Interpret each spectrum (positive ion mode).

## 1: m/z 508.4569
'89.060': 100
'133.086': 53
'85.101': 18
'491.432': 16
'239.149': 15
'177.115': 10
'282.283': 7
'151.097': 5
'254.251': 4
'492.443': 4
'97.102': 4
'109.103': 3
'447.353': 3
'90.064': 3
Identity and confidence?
Neutral losses: NH3 to 491.432. [M+NH4]+ of C28H58O6; a weak lead is 2-[2-[2-[2-(2-octadecoxyethoxy)ethoxy]ethoxy]ethoxy]ethanol, CCCCCCCCCCCCCCCCCCOCCOCCOCCOCCOCCO or something close to it. Likely class: Organooxygen compounds. Eluted at 6.3 min.
Possible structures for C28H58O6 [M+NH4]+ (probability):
- 2-[2-[2-[2-(2-octadecoxyethoxy)ethoxy]ethoxy]ethoxy]ethanol, CCCCCCCCCCCCCCCCCCOCCOCCOCCOCCOCCO: 0.59
- something else: 0.41

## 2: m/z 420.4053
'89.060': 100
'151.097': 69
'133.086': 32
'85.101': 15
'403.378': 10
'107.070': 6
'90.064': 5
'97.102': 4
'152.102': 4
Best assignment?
[M+NH4]+ of C24H50O4; a weak lead is 2-[2-(2-octadecoxyethoxy)ethoxy]ethanol, CCCCCCCCCCCCCCCCCCOCCOCCOCCO or something close to it. Eluted at 6.3 min.
Possible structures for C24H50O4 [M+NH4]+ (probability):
- 2-[2-(2-octadecoxyethoxy)ethoxy]ethanol, CCCCCCCCCCCCCCCCCCOCCOCCOCCO: 0.66
- CC(C)CCCCCCCCCCCCCCCOCCOCCOCCO (in silico): 0.03
- something else: 0.31

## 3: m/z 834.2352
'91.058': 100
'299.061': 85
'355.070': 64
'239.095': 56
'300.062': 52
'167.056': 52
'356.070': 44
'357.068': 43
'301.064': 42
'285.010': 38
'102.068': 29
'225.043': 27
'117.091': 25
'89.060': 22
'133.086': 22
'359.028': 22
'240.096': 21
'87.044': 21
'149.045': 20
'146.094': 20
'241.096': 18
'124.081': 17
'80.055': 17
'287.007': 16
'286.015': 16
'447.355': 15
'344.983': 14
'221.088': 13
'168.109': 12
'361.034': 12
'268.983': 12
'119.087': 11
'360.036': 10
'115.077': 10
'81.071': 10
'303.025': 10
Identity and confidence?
Reads as siloxane background ion. Eluted at 6.3 min.

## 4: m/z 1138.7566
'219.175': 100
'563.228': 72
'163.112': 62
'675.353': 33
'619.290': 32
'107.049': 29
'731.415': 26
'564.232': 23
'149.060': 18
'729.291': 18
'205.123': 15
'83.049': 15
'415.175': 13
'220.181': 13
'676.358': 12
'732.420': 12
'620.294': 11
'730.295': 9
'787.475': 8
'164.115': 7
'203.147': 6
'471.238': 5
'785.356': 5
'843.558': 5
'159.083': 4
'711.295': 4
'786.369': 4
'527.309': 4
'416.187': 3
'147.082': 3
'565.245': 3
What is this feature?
Ion formula probably C69H104NO12+. Eluted at 6.3 min.
Possible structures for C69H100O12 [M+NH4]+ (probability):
- CC(C)(C)c1cc(CCC(=O)OC(OC(=O)CCc2cc(C(C)(C)C)c(O)c(C(C)(C)C)c2)(OC(=O)CCc2cc(C(C)(C)C)c(O)c(C(C)(C)C)c2)OC(=O)CCc2cc(C(C)(C)C)c(O)c(C(C)(C)C)c2)cc(C(C)(C)C)c1O: 0.11
- CC(C)(C)c1cc(CCC(=O)OCC(COC(=O)CCc2cc(C(C)(C)C)c(O)c(C(C)(C)C)c2)(COC(=O)CCc2cc(C(C)(C)C)c(O)c(C(C)(C)C)c2)COC(=O)CCc2cc(C(C)(C)C)c(O)c(C(C)(C)C)c2)ccc1O: 0.09
- something else: 0.80

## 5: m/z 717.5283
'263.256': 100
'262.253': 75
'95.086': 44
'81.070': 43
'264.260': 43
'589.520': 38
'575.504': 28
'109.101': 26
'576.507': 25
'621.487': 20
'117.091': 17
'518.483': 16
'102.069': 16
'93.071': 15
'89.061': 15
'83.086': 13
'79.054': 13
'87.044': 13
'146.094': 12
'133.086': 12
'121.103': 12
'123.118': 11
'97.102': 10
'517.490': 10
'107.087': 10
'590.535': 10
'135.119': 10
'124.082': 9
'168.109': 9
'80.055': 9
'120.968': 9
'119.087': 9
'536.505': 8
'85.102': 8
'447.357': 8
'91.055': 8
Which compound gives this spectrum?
Neutral losses: C2H8NO4P to 576.507. Ion formula probably C39H75NO8P+. The selected precursor is its M+1 isotope peak. Eluted at 6.3 min.

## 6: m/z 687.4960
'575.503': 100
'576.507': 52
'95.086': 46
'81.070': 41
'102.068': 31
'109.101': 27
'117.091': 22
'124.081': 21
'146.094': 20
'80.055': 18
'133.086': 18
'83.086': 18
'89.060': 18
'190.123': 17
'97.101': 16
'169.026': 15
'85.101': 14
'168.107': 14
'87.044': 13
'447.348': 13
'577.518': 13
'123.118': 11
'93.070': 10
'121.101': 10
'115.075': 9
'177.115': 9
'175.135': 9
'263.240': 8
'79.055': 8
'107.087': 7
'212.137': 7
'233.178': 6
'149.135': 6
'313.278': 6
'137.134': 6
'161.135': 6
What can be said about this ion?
C38H72O8P+; most likely C38H71O8P as [M+H]+. No structure assigned. Eluted at 6.3 min.
Possible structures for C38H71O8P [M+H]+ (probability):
- CCCCCC=CCC=CCCCCCCCC(=O)OC(COC(=O)CCCCCCCCCCCCCCC)COP(=O)(O)OC: 0.21
- CCCCCCCC=CCCCCCCCC(=O)OCC(COP(=O)(O)OC)OC(=O)CCCCCCCC=CCCCCCCC: 0.05
- something else: 0.74

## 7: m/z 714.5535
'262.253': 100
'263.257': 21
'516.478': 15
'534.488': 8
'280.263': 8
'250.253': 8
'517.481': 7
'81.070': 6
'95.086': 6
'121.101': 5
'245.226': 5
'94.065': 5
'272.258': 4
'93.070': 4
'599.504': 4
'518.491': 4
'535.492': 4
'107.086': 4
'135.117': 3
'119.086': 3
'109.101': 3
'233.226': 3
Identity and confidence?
Tentatively the lipid HexCer 34:2;O3 (C40H75NO9, [M+H]+). Eluted at 6.3 min.

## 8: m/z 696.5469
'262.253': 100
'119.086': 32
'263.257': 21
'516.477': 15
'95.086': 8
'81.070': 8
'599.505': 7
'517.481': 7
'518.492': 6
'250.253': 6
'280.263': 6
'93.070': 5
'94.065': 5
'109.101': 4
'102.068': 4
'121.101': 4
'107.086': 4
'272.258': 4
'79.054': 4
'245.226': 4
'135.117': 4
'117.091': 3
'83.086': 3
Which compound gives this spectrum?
Tentatively the lipid HexCer 34:3;O2 (C40H73NO8, [M+H]+). Eluted at 6.3 min.

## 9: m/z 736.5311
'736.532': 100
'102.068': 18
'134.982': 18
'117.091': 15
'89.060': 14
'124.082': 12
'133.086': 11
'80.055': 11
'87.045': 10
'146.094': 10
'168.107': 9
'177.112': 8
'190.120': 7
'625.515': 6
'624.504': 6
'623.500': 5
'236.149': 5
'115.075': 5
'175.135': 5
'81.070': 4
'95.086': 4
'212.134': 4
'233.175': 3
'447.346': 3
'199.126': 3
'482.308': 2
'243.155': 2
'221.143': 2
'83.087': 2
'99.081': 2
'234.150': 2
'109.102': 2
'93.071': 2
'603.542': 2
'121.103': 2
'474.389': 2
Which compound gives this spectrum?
C40H75NNaO9+; most likely C40H75NO9 as [M+Na]+. No structure assigned. Likely class: Sphingolipids. Eluted at 6.3 min.

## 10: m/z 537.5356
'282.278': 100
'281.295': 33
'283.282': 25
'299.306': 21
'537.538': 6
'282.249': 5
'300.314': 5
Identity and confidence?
[M+H]+ of C34H68N2O2; a weak lead is N-[2-(hexadecanoylamino)ethyl]hexadecanamide, CCCCCCCCCCCCCCCC(=O)NCCNC(=O)CCCCCCCCCCCCCCC or something close to it. Likely class: Fatty Acyls. Eluted at 6.3 min.
Possible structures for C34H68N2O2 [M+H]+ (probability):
- N-[2-(hexadecanoylamino)ethyl]hexadecanamide, CCCCCCCCCCCCCCCC(=O)NCCNC(=O)CCCCCCCCCCCCCCC: 0.68
- something else: 0.32

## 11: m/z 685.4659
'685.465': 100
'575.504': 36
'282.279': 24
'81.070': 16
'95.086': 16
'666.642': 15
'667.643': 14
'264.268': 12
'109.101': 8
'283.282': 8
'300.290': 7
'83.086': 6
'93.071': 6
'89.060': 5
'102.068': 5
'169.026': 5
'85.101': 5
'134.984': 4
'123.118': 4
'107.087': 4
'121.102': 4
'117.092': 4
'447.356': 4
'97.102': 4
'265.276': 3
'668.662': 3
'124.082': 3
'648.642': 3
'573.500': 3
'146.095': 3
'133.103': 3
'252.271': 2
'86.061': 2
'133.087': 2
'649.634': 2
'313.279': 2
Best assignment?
Ion formula probably C41H65O8+. Another ion of the same compound would help confirm this. Eluted at 6.4 min.

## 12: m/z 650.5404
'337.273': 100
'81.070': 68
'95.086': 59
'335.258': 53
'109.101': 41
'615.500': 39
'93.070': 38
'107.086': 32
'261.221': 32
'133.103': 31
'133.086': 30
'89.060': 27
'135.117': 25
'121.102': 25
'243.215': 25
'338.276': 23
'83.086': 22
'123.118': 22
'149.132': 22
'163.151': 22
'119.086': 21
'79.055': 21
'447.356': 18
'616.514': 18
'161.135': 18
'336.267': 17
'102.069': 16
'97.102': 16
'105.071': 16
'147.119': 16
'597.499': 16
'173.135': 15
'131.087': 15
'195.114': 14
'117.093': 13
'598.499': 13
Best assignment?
Neutral losses: H2O + NH3 to 615.500. Ion formula probably C39H72NO6+. Eluted at 6.4 min.

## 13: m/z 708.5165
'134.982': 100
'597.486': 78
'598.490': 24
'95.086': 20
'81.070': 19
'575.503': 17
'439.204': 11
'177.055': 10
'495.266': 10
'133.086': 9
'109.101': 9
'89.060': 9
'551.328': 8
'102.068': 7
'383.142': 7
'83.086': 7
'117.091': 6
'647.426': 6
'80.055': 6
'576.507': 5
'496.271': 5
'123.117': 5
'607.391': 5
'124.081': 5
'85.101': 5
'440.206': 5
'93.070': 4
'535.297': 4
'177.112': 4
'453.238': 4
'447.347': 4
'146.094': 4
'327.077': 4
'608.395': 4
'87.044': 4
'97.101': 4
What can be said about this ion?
By mass alone: 109.101 C8H13+, 95.086 C7H11+, 81.070 C6H9+. Formula: undetermined. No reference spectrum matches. Eluted at 6.4 min.

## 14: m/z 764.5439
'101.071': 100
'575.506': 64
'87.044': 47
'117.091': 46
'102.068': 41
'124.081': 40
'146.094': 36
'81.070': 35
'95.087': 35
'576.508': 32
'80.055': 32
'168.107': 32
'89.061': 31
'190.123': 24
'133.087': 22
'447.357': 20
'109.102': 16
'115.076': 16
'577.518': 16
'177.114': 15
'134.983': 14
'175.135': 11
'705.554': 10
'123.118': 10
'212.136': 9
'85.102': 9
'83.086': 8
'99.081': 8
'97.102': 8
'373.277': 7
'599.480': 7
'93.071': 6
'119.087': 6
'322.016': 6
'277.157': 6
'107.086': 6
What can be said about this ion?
Ion formula probably C40H79NO10P+. Eluted at 6.4 min.

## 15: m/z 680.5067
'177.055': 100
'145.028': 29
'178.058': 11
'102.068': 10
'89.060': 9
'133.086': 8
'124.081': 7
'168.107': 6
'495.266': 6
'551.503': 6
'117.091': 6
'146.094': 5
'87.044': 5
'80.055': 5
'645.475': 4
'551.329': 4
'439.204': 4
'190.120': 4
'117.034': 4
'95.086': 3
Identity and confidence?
Ion formula probably C39H70NO8+. Eluted at 6.4 min.
Possible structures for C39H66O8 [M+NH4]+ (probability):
- COc1cc(C=CC(=O)OCCCCCCCCCCCCCCCCCCCCCCCCCC(=O)OCC(O)CO)ccc1O: 0.38
- COc1cc(C=CC(=O)OCC(O)COC(=O)CCCCCCCCCCCCCCCCCCCCCCCCCO)ccc1O (in silico): 0.04
- something else: 0.58

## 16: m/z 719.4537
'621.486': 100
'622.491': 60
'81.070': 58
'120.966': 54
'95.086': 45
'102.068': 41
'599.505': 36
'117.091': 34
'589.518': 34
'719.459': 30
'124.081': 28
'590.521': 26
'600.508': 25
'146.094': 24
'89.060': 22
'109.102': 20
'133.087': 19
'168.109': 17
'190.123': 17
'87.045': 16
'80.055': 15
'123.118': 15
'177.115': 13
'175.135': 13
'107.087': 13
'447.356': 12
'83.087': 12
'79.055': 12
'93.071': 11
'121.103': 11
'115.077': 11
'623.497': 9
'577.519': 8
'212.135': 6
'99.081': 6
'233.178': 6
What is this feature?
By mass alone: 95.086 C7H11+, 89.060 C4H9O2+, 81.070 C6H9+. Possible markers: 89.060 (polyethylene glycol unit). Formula: undetermined. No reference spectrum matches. Eluted at 6.4 min.

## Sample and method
Species: Zea mays
MS platform: Q-Exactive
Preparation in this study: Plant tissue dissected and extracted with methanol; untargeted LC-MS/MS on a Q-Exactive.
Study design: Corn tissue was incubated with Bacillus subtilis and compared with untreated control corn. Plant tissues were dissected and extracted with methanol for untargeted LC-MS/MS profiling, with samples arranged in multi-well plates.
Sample metadata: material: corn plant tissue; treatment: untreated control; extract: methanol
Title: Corn-Bacillus Interaction V
